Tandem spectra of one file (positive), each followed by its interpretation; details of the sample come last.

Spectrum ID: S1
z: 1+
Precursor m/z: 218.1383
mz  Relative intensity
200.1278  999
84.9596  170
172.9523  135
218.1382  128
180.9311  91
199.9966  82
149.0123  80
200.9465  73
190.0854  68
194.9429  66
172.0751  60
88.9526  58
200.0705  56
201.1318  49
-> Best ion formula, uncertain: C10H20NO4+. Confidence 0.86. Observed at 3.9 min.
Peak formulas, by exact mass: 200.1278 C10H18NO3+; 218.1382 C10H20NO4+ (precursor)

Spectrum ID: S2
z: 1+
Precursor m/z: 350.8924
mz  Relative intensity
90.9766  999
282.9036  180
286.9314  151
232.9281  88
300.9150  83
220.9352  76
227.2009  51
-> Likely inorganic or metal-containing ion. Confidence 0.80. Observed at 3.8 min.

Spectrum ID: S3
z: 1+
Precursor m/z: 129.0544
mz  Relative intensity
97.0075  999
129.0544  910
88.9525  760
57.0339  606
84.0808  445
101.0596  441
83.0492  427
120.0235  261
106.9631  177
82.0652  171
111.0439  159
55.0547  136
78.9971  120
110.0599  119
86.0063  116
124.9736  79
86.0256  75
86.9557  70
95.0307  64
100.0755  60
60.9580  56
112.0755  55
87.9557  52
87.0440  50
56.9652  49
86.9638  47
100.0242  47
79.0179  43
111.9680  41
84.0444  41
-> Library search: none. No confident formula. Neutral losses: H2O to 111.0439, CO to 101.0596, CH2O2 to 83.0492, C2H2O3 to 55.0547. Low-mass fragments fit 111.0439 C6H7O2+, 101.0596 C5H9O2+, 87.0440 C4H7O2+, 83.0492 C5H7O+, 57.0339 C3H5O+, 55.0547 C4H7+. Observed at 4.0 min.

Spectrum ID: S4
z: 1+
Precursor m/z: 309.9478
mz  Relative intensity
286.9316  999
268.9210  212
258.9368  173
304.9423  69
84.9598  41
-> Likely inorganic or metal-containing ion. Confidence 0.80. Observed at 3.9 min.

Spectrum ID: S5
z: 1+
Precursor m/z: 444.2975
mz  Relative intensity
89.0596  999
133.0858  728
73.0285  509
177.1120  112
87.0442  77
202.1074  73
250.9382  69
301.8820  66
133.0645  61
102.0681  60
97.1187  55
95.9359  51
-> Best ion formula, uncertain: C23H42NO7+. A better scan would help confirm this. Confidence 0.59. Observed at 3.8 min.
Peak formulas, by exact mass: 73.0285 C3H5O2+; 87.0442 C4H7O2+; 89.0596 C4H9O2+; 133.0645 C9H9O+; 133.0858 C6H13O3+; 177.1120 C8H17O4+; 202.1074 C9H16NO4+

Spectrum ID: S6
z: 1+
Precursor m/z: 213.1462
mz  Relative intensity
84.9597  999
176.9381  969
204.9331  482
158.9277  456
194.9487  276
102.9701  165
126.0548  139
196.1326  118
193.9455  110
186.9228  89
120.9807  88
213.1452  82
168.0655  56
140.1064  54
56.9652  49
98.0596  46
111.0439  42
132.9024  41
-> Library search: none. No confident formula. Observed at 3.9 min.

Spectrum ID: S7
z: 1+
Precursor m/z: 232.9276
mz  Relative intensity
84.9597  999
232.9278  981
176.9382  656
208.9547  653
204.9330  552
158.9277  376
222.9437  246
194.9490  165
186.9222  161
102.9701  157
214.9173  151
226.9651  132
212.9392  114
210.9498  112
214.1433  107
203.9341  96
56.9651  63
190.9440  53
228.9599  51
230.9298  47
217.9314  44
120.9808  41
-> Likely inorganic or metal-containing ion. Confidence 0.80. Observed at 3.8 min.

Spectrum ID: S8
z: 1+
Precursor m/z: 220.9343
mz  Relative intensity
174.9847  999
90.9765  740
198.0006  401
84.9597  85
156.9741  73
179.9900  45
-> Likely inorganic or metal-containing ion. Confidence 0.80. Observed at 3.8 min.

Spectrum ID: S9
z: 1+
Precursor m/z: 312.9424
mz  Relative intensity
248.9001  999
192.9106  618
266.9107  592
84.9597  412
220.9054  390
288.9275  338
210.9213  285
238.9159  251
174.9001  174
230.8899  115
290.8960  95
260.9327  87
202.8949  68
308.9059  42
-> Likely inorganic or metal-containing ion. Confidence 0.80. Observed at 4.0 min.

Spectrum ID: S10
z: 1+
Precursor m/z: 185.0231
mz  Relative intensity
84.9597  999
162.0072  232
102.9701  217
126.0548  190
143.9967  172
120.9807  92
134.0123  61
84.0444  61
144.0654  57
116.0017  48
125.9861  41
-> Likely calcium adduct ion: CaC5H9N2O3+. Confidence 0.68. Observed at 3.9 min.

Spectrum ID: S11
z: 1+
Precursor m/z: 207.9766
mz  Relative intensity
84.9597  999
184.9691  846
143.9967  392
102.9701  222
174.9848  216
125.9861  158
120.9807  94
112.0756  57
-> Likely inorganic or metal-containing ion. Confidence 0.80. Observed at 4.0 min.

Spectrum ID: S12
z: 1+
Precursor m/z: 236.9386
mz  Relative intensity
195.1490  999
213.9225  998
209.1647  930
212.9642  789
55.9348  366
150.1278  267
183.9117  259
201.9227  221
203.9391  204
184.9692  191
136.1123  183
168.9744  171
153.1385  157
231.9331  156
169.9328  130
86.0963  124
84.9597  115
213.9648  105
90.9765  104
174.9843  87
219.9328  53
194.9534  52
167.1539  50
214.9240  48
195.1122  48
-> Likely inorganic or metal-containing ion. Confidence 0.80. Observed at 3.9 min.

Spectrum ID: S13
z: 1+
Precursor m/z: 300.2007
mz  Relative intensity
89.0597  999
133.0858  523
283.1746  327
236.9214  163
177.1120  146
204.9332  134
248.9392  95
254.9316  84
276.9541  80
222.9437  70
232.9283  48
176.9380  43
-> [M+NH4]+ of C12H26O7, probably Hexaethylene glycol, OCCOCCOCCOCCOCCOCCO. Confidence 0.81. Observed at 4.0 min.
Ranked candidates for C12H26O7 [M+NH4]+: Hexaethylene glycol, OCCOCCOCCOCCOCCOCCO: 0.81; none of these: 0.19
Peak formulas, by exact mass: 89.0597 C4H9O2+ (*CCOCCO); 133.0858 C6H13O3+ (*CCOCCOCCO); 283.1746 C12H27O7+

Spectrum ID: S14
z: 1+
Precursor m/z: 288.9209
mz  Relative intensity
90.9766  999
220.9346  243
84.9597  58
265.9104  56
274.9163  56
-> Likely inorganic or metal-containing ion. Confidence 0.80. Observed at 4.0 min.

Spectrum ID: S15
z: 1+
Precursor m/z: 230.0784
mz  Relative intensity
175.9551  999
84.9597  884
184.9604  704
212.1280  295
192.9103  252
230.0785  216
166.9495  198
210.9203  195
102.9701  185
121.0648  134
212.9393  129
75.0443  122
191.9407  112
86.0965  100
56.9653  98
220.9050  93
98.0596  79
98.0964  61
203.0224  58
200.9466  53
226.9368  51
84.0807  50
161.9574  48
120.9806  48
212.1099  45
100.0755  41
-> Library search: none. No confident formula. Low-mass fragments fit 121.0648 C8H9O+, 86.0965 C5H12N+, 84.0807 C5H10N+, 75.0443 C3H7O2+. Observed at 4.0 min.

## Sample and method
MS platform: Q Exactive
Study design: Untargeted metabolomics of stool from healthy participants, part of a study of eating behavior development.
Run type: blank
Method: C18 RP-UHPLC, Q Exactive, positive mode
Dataset: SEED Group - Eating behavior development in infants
